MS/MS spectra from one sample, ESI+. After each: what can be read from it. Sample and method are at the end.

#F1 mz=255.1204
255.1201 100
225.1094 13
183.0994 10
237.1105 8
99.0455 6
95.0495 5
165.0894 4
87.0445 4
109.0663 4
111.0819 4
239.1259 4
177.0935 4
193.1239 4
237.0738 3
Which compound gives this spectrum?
Best ion formula, uncertain: C11H20NaO5+. This ion alone may not settle the call. Observed at 1.7 min.

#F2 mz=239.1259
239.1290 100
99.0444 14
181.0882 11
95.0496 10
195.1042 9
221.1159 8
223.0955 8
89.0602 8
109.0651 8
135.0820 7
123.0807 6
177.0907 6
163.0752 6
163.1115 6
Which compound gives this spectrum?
Mass differences fit H2O to 221.1159. Small ions: 163.1115 C11H15O+, 99.0444 C5H7O2+, 89.0602 C4H9O2+. Observed at 1.7 min.

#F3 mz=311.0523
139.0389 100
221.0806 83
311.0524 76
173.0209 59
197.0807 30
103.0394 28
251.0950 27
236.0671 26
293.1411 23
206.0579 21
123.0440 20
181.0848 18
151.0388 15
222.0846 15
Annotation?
The ion is C15H12NaO6+. This ion alone may not settle the call. Observed at 1.7 min.

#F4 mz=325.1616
325.1614 100 precursor
280.1650 11
307.1505 9 C15H24NaO5+ loss of H2O
308.1539 3
309.1720 2
139.0405 2
267.1245 2
307.1188 2
123.0452 1
309.1351 1
95.0504 1
109.0663 1
123.0819 1
225.1125 1 C12H17O4+
Best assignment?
Ion C15H26NaO6+, likely [M+Na]+ of C15H26O6; structure open. (p = 0.78). Observed at 1.7 min.

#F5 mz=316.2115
102.0917 100 C5H12NO+
316.2114 54 precursor
123.1169 22 C9H15+
200.1028 17
116.0707 9 C5H10NO2+
263.0911 7
103.0949 6
81.0704 5 C6H9+
115.0392 5 C5H7O3+
170.0572 4
85.0402 4
What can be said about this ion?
Ion C16H30NO5+, likely [M+H]+ of C16H29NO5; structure open. (p = 0.85). Observed at 1.7 min.
Candidates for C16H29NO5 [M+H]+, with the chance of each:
COC(=O)CCC(=O)OCCN1C(C)(C)CC(O)CC1(C)C: 0.13
other: 0.87

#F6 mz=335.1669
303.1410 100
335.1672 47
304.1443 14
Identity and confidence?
Mass differences fit CH4O to 303.1410. Ranked ion formulas (unconfirmed): C13H28NaO8+, score 0.35; C19H27O3S+, score 0.27. Observed at 1.7 min.

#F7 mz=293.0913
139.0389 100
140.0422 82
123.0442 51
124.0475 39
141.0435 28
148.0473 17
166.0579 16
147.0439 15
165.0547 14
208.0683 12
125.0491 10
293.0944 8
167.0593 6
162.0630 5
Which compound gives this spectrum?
Small ions: 139.0389 C7H7O3+, 123.0442 C7H7O2+. Ranked ion formulas (unconfirmed): C9H17N4O5S+, score 0.13. Observed at 1.8 min.

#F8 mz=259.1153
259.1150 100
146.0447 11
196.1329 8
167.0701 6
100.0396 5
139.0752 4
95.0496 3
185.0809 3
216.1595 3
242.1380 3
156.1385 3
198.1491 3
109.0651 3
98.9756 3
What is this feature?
Small ions: 109.0651 C7H9O+, 100.0396 C4H6NO2+, 95.0496 C6H7O+. Observed at 1.8 min.

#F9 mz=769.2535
139.0389 100 C7H7O3+
185.0807 75 C9H13O4+
123.0442 50 C7H7O2+
291.0859 45 C15H15O6+
165.0545 23 C9H9O3+
147.0439 14 C9H7O2+
140.0421 8
186.0841 8
292.0891 8
153.0545 7 C8H9O3+
207.0650 7 C11H11O4+
What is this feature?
Best ion formula, uncertain: C35H45O19+. (p = 0.67). Observed at 1.8 min.

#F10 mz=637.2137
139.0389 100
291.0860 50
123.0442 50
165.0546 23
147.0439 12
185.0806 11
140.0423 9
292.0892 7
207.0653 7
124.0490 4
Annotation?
Small ions: 139.0389 C7H7O3+, 123.0442 C7H7O2+. Observed at 1.8 min.

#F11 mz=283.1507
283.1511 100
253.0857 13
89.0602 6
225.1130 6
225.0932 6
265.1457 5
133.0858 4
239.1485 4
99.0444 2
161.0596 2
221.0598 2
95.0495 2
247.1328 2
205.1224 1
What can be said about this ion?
Best ion formula, uncertain: C13H24NaO5+. Observed at 1.8 min.

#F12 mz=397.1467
397.1459 100 precursor
235.0935 14 C11H16NaO4+
167.0702 14 C9H11O3+
234.0860 12 C11H15NaO4+•
185.0420 4 C6H10NaO5+
184.0731 2 C9H12O4+•
104.1072 2
236.0971 2
177.0673 1
345.1324 1
185.0806 1 C9H13O4+
367.1357 1 C16H24NaO8+ loss of CH2O
219.0659 1
366.1273 1
What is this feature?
Ion C17H26NaO9+, likely [M+Na]+ of C17H26O9; structure open. (p = 0.77). Observed at 1.8 min.
Candidates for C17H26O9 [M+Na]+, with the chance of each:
Dihydrosyringin, COc1cc(CCCO)cc(OC)c1OC1OC(CO)C(O)C(O)C1O: 0.25
other: 0.75

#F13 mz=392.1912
213.1119 100 C11H17O4+
167.0701 64 C9H11O3+
149.0232 42 C8H5O3+
163.0751 37 C10H11O2+
195.1013 34 C11H15O3+
214.1153 14
107.0494 9 C7H7O+
168.0734 8
135.0804 7
150.0265 7
167.0338 5 C8H7O4+
231.0649 4
196.1047 4
85.0289 4 C4H5O2+
What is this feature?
[M+NH4]+ of C17H26O9; a weak lead is Dihydrosyringin, COc1cc(CCCO)cc(OC)c1OC1OC(CO)C(O)C(O)C1O or something close to it. Class: Organooxygen compounds. (p = 0.62). Observed at 1.8 min.
Candidates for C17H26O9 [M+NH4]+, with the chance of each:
Dihydrosyringin, COc1cc(CCCO)cc(OC)c1OC1OC(CO)C(O)C(O)C1O: 0.62
other: 0.38

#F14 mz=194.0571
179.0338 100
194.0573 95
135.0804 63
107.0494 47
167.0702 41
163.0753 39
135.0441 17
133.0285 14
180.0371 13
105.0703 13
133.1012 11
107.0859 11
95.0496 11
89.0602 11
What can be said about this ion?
Small ions: 95.0496 C6H7O+, 89.0602 C4H9O2+. Observed at 1.8 min.

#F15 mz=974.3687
185.0807 100 C9H13O4+
209.0806 21 C11H13O4+
281.1015 16 C14H17O6+
227.0911 15 C11H15O5+
186.0841 10
153.0544 10 C8H9O3+
498.1484 10 C36H20NO2+
115.0391 9 C5H7O3+
133.0495 7 C5H9O4+
194.0572 6
197.0806 6 C10H13O4+
317.1227 6 C14H21O8+
263.0910 5 C14H15O5+
299.1123 5 C14H19O7+
Which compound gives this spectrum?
Best ion formula, uncertain: C40H64NO26+. (p = 0.67). Observed at 1.9 min.

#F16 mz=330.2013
200.1028 100 C8H14N3O3+
330.2017 69 precursor
116.0708 38 C5H10NO2+
215.1388 23 C10H19N2O3+
177.0673 23
182.0923 23 C8H12N3O2+
85.0401 23 C3H5N2O+
287.0803 21
137.0709 18 C7H9N2O+
312.1912 15 C15H26N3O4+ loss of H2O
201.1064 10
197.1283 10 C10H17N2O2+
154.1222 9 C9H16NO+
155.1065 8 C9H15O2+
Which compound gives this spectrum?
Best ion formula, uncertain: C15H28N3O5+. A better scan would help confirm this. (p = 0.71). Observed at 1.9 min.

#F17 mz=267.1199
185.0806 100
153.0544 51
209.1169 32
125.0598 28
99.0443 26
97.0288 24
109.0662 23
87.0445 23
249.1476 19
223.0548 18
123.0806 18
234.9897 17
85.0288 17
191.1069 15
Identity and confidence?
Small ions: 125.0598 C7H9O2+, 99.0443 C5H7O2+, 97.0288 C5H5O2+, 87.0445 C4H7O2+, 85.0288 C4H5O2+. Observed at 1.9 min.

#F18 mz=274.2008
153.0908 100
211.1326 93 C12H19O3+ loss of C2H9NO
95.0495 39 C6H7O+
99.0444 32 C5H7O2+
169.1221 25 C10H17O2+
274.2005 18 precursor
109.0650 15 C7H9O+
151.1116 15
154.0943 14
212.1360 14
229.1432 11 C12H21O4+ loss of C2H7N
193.0512 9
193.1225 8 C12H17O2+ loss of C2H11NO2
135.0803 8
Which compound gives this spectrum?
Ion C14H28NO4+, likely [M+NH4]+ of C14H24O4; structure open. (p = 0.84). Observed at 1.9 min.

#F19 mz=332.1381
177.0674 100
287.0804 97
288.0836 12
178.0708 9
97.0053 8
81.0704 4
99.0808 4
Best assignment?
Mass differences fit C2H7N to 287.0804. Ranked ion formulas (unconfirmed): C11H28NO6P2+, score 0.09. Observed at 1.9 min.

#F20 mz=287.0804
177.0673 100 C7H14O3P+
287.0803 34 precursor
97.0052 13 CH6O3P+
178.0707 9
81.0704 7 C6H9+
99.0808 7 C6H11O+
135.0205 5 C4H8O3P+
111.0208 5 C2H8O3P+
Identity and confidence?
[M+H]+ of C9H20O6P2, probably CCC1(COP(C)(=O)OC)COP(C)(=O)OC1. Class: Organooxygen compounds. (p = 0.78). Observed at 2.0 min.
Candidates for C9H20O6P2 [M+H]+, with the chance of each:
CCC1(COP(C)(=O)OC)COP(C)(=O)OC1: 0.78
other: 0.22

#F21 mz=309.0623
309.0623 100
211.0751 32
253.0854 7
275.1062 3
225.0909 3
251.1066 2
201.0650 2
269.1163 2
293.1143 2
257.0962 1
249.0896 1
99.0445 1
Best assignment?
Best ion formula, uncertain: C9H20NaO6P2+. This ion alone may not settle the call. Observed at 2.0 min.

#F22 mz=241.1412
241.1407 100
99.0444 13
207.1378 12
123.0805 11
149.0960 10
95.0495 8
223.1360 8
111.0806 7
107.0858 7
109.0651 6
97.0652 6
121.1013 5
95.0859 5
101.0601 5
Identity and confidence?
Small ions: 101.0601 C5H9O2+. Observed at 2.0 min.

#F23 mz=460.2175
260.1127 100 C11H18NO6+
202.1072 93 C9H16NO4+
460.2170 86 precursor
123.1169 47 C9H15+
393.2090 26
203.0580 23 C11H9NO3+•
145.0494 20 C6H9O4+
261.1160 15
81.0705 13 C6H9+
99.0445 11 C5H7O2+
102.0915 10 C5H12NO+
297.1492 10 C19H21O3+
84.0821 10
203.1103 9
Best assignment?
Best ion formula, uncertain: C21H34NO10+. (p = 0.58). Observed at 2.0 min.
Candidates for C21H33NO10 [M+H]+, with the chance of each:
CC1(C)CC(OC(=O)CCC(=O)O)CC(C)(C)N1CCOC(=O)CCC(=O)OCC(=O)O (in silico): 0.11
other: 0.89

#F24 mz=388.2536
89.0602 100 C4H9O2+
133.0859 73 C6H13O3+
371.2272 30 C16H35O9+ loss of NH3
177.1120 22 C8H17O4+
372.2306 7
134.0892 5
90.0634 5
95.0859 4 C7H11+
207.1377 4 C13H19O2+
Annotation?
[M+NH4]+ of C16H34O9, probably Octaethylene glycol, OCCOCCOCCOCCOCCOCCOCCOCCO. Class: Organooxygen compounds. (p = 0.89). Observed at 2.0 min.
Candidates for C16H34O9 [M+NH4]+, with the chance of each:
Octaethylene glycol, OCCOCCOCCOCCOCCOCCOCCOCCO: 0.89
other: 0.11

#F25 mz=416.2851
89.0602 100 C4H9O2+
133.0859 89 C6H13O3+
371.2272 66 C16H35O9+ loss of C2H7N
177.1120 32 C8H17O4+
416.2850 17 precursor
372.2306 14
134.0892 7
283.1747 6 C12H27O7+
221.1384 6 C10H21O5+
327.2007 5 C14H31O8+ loss of C4H11NO
90.0634 5
Which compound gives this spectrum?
Ion C18H42NO9+, likely [M+NH4]+ of C18H38O9; structure open. Class: Organooxygen compounds. (p = 0.84). Observed at 2.0 min.
Candidates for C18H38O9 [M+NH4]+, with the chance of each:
3,6,9,12,15,18,21,24-octaoxahexacosan-1-ol, CCOCCOCCOCCOCCOCCOCCOCCOCCO: 0.41
other: 0.59

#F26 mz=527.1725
527.1730 100 precursor
465.1727 12 C21H30NaO10+ loss of CH2O3
329.0839 9 C12H18NaO9+
140.0681 9
220.0703 7 C10H13NaO4+•
283.1513 7 C13H24NaO5+
221.0775 6 C10H14NaO4+
467.1513 5 C20H28NaO11+ loss of C2H4O2
383.1311 5 C16H24NaO9+
466.1777 4
211.0754 3 C14H11O2+
185.0422 3 C6H10NaO5+
267.0850 2
267.1246 2
What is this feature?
Ion C22H32NaO13+, likely [M+Na]+ of C22H32O13; structure open. (p = 0.77). Observed at 2.0 min.
Candidates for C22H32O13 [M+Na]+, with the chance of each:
COc1cc(CC(O)CO)ccc1OC1OC(COC(=O)CC(C)(O)CC(=O)O)C(O)C(O)C1O (in silico): 0.10
other: 0.90

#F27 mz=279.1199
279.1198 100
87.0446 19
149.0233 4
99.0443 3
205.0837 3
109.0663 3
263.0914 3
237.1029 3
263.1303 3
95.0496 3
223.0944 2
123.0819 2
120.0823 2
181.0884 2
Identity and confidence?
Small ions: 99.0443 C5H7O2+, 95.0496 C6H7O+, 87.0446 C4H7O2+. Observed at 2.0 min.

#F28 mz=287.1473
167.0701 100 C9H11O3+
163.0752 50
195.1014 40 C11H15O3+ loss of C3H8O3
213.1118 40 C11H17O4+ loss of C3H6O2
107.0494 29 C7H7O+
207.1378 16 C13H19O2+ loss of CH4O4
135.0803 14
168.0733 11
149.0959 10 C10H13O+
123.0441 9 C7H7O2+
135.0442 7 C8H7O2+
211.0963 7 C11H15O4+ loss of C3H8O2
164.0786 7
139.0389 6 C7H7O3+
What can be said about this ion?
Ion C14H23O6+, likely [M+H]+ of C14H22O6; structure open. (p = 0.88). Observed at 2.0 min.
Candidates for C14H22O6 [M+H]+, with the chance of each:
COc1cc(CCCO)cc(OC)c1OC(CO)CO: 0.14
other: 0.86

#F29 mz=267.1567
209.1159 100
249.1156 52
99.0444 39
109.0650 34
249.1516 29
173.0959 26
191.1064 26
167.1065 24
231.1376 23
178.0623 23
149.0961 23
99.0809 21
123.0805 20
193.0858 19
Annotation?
Small ions: 99.0809 C6H11O+, 99.0444 C5H7O2+. Observed at 2.1 min.

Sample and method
Listed for the study as a whole: Homo sapiens, environmental samples
MS platform: Orbitrap (Q-Exactive)
Preparation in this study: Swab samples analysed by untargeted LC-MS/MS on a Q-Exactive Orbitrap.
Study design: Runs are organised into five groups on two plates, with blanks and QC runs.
Sample: material: swab
